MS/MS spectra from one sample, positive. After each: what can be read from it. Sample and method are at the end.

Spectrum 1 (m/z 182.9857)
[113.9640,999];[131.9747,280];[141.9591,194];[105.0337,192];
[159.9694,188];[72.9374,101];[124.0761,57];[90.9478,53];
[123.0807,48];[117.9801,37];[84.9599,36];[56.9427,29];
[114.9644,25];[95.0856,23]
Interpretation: Likely inorganic or metal-containing ion. RT = 4.7 min

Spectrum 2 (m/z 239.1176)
[239.1179,999] "C15H15N2O+ precursor";[147.0681,279] "C9H9NO+•";[123.0808,244] "C8H11O+ (loss of C7H4N2)";[146.0605,230] "C9H8NO+ (loss of C6H7N)";
[89.0598,175];[90.9766,122];[133.0862,114];[198.0920,86] "C13H12NO+ (loss of C2H3N)";
[161.1325,80];[121.1013,75];[217.9311,68];[139.0757,67];
[103.0394,67];[80.0496,65] "C5H6N+ (loss of C10H9NO)";[95.0857,61] "C7H11+ (loss of C8H4N2O)";[151.1127,59];
[135.1174,57];[223.2460,54];[121.0649,54] "C8H9O+ (loss of C7H6N2)";[97.0651,53] "C6H9O+ (loss of C9H6N2)";
[80.9479,52];[105.0703,51] "C8H9+ (loss of C7H6N2O)";[60.0813,49]
Interpretation: Tentative composition C15H15N2O+. RT = 4.7 min

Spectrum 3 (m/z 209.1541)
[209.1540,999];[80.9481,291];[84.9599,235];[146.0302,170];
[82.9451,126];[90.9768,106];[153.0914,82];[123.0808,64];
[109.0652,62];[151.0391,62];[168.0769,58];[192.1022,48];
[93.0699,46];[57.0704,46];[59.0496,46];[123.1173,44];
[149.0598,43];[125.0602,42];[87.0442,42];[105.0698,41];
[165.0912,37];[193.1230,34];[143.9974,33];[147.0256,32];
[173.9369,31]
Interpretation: Tentative composition C13H21O2+. A better scan would help confirm this. RT = 4.7 min

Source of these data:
Acquired on: Q Exactive
Study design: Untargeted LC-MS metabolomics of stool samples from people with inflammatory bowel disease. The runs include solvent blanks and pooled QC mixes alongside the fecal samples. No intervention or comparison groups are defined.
Sample metadata: run type: blank
Data set: IBD Stool Samples Metabolomics
